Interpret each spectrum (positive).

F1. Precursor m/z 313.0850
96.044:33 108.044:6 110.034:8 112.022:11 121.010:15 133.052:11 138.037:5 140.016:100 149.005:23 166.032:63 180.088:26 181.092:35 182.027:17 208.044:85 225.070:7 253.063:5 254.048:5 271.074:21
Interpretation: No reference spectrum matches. No confident formula. By mass alone: 110.034 C4H4N3O+, 108.044 C6H6NO+, 96.044 C5H6NO+. Eluted at 8.0 min.

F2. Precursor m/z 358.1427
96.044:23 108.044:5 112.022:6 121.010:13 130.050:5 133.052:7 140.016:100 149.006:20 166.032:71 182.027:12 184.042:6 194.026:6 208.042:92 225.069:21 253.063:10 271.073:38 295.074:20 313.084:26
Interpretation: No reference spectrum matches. No confident formula. By mass alone: 130.050 C5H8NO3+, 108.044 C6H6NO+, 96.044 C5H6NO+. Eluted at 8.0 min.

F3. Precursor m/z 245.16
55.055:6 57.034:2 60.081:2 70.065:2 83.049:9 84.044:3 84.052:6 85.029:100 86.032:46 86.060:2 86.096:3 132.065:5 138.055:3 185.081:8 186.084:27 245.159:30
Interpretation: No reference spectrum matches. No confident formula. By mass alone: 132.065 C5H10NO3+. Eluted at 7.5 min.

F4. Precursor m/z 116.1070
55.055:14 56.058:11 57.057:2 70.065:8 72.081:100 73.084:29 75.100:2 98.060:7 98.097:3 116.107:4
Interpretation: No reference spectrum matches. No confident formula. By mass alone: 72.081 C4H10N+, 70.065 C4H8N+, 55.055 C4H7+. Eluted at 7.7 min.

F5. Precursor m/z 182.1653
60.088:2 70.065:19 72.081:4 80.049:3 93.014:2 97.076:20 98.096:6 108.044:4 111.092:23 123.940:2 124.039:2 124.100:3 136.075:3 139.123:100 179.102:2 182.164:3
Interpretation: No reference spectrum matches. No confident formula. By mass alone: 139.123 C8H15N2+, 111.092 C6H11N2+, 98.096 C6H12N+, 97.076 C5H9N2+, 70.065 C4H8N+. Eluted at 7.8 min.

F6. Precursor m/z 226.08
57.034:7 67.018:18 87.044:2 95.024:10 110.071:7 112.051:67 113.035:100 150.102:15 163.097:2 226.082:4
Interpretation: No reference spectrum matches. No confident formula. By mass alone: 113.035 C4H5N2O2+, 112.051 C4H6N3O+, 67.018 C4H3O+, 57.034 C3H5O+. Eluted at 7.5 min.

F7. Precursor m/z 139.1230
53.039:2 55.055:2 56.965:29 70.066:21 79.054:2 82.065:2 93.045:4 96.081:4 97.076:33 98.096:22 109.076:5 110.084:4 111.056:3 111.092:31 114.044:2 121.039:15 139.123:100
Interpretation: Possibly a dimer of the ion at 70.066. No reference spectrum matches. No confident formula. By mass alone: 111.092 C6H11N2+, 109.076 C6H9N2+, 97.076 C5H9N2+, 96.081 C6H10N+, 79.054 C6H7+, 70.066 C4H8N+, 55.055 C4H7+. Eluted at 7.7 min.

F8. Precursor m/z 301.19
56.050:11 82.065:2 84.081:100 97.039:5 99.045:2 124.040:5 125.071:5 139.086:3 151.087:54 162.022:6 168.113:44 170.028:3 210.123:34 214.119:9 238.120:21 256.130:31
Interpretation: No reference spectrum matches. No confident formula. By mass alone: 151.087 C8H11N2O+, 84.081 C5H10N+, 56.050 C3H6N+. Eluted at 8.0 min.

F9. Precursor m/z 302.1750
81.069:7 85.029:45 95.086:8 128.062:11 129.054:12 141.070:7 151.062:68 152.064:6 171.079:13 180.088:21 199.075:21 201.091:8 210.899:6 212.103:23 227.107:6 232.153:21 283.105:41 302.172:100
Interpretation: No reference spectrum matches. No confident formula. By mass alone: 141.070 C11H9+, 95.086 C7H11+, 85.029 C4H5O2+, 81.069 C6H9+. Eluted at 8.0 min.

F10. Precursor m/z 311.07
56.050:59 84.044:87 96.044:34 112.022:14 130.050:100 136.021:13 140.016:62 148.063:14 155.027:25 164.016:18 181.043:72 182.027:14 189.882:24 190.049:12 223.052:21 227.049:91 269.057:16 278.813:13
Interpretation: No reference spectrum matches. No confident formula. By mass alone: 130.050 C5H8NO3+, 96.044 C5H6NO+, 84.044 C4H6NO+, 56.050 C3H6N+. Eluted at 7.8 min.

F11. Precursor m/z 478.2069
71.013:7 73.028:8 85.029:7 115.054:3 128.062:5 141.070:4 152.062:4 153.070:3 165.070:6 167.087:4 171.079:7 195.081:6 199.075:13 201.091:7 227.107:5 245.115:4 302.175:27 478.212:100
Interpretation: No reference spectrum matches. No confident formula. By mass alone: 165.070 C13H9+, 153.070 C12H9+, 141.070 C11H9+, 115.054 C9H7+, 85.029 C4H5O2+, 73.028 C3H5O2+, 71.013 C3H3O2+. Eluted at 7.7 min.

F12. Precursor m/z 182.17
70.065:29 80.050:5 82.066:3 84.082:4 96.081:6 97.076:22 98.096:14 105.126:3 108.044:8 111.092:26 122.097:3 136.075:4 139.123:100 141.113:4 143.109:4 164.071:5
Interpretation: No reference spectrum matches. No confident formula. Eluted at 7.5 min.

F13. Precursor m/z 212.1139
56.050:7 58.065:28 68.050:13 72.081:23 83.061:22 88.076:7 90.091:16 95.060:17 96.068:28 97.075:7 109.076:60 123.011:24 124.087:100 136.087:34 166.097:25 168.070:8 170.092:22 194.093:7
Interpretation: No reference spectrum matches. No confident formula. By mass alone: 170.092 C7H12N3O2+, 166.097 C8H12N3O+, 136.087 C7H10N3+, 124.087 C6H10N3+, 109.076 C6H9N2+, 95.060 C5H7N2+, 90.091 C4H12NO+, 88.076 C4H10NO+, 83.061 C4H7N2+, 72.081 C4H10N+, 58.065 C3H8N+. Eluted at 8.1 min.

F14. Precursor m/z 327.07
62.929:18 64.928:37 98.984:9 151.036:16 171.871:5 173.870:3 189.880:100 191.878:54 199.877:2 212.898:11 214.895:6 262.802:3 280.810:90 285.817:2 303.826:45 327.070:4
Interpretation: Reads as inorganic or metal-containing ion. Confidence 0.80. Eluted at 7.5 min.

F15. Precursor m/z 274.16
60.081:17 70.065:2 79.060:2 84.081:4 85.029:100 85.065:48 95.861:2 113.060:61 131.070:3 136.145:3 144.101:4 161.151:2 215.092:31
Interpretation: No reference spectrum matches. No confident formula. By mass alone: 113.060 C6H9O2+, 85.065 C5H9O+, 85.029 C4H5O2+, 60.081 C3H10N+. Eluted at 8.0 min.

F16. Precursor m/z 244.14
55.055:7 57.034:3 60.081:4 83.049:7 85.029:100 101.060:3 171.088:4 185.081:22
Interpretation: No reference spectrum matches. No confident formula. By mass alone: 83.049 C5H7O+. Eluted at 7.6 min.

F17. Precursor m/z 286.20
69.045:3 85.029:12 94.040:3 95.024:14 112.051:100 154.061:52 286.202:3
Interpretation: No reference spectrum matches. No confident formula. By mass alone: 85.029 C4H5O2+. Eluted at 7.9 min.

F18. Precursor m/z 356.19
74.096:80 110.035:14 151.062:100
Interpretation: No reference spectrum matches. No confident formula. By mass alone: 110.035 C4H4N3O+, 74.096 C4H12N+. Eluted at 8.0 min.

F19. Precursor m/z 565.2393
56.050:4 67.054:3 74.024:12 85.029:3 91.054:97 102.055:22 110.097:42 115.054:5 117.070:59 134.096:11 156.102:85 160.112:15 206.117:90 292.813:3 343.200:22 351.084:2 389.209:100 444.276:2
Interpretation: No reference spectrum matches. No confident formula. By mass alone: 160.112 C11H14N+, 156.102 C8H14NO2+, 134.096 C9H12N+, 117.070 C9H9+, 115.054 C9H7+, 110.097 C7H12N+, 102.055 C4H8NO2+, 91.054 C7H7+, 74.024 C2H4NO2+. Eluted at 7.6 min.

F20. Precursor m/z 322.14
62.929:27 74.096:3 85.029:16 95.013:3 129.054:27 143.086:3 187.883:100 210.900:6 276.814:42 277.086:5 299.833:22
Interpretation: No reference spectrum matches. No confident formula. By mass alone: 129.054 C6H9O3+, 85.029 C4H5O2+. Eluted at 7.3 min.

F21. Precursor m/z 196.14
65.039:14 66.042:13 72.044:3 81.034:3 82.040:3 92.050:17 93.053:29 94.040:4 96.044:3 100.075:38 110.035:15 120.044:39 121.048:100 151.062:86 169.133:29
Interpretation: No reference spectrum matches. No confident formula. By mass alone: 100.075 C5H10NO+. Eluted at 7.5 min.

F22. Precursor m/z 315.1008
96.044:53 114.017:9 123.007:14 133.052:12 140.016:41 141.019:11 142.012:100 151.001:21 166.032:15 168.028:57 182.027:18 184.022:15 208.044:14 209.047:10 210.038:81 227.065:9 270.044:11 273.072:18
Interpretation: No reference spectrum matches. No confident formula. By mass alone: 96.044 C5H6NO+. Eluted at 8.0 min.

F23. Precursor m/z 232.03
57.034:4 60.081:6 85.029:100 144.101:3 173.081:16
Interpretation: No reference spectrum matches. No confident formula. Eluted at 7.9 min.

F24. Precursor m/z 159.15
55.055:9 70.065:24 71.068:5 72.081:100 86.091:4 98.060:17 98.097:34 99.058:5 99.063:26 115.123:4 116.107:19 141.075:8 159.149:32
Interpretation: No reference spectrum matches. No confident formula. By mass alone: 116.107 C6H14NO+, 98.097 C6H12N+, 72.081 C4H10N+, 70.065 C4H8N+, 55.055 C4H7+. Eluted at 7.8 min.

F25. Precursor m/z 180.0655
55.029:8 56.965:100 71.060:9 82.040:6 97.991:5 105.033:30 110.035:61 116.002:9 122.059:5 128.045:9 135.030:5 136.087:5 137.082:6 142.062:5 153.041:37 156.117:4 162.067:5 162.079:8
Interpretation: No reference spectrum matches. No confident formula. By mass alone: 71.060 C3H7N2+, 55.029 C2H3N2+. Eluted at 7.9 min.

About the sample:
Organism: Homo sapiens
Mass spectrometer: Q Exactive
This injection: smoking: NonSmoker; clinical group: resistant hypertension patients; method: pHILIC, Q Exactive, positive mode MS/MS; material: urine; extract: chloroform/methanol/water (1:3:1)
Title: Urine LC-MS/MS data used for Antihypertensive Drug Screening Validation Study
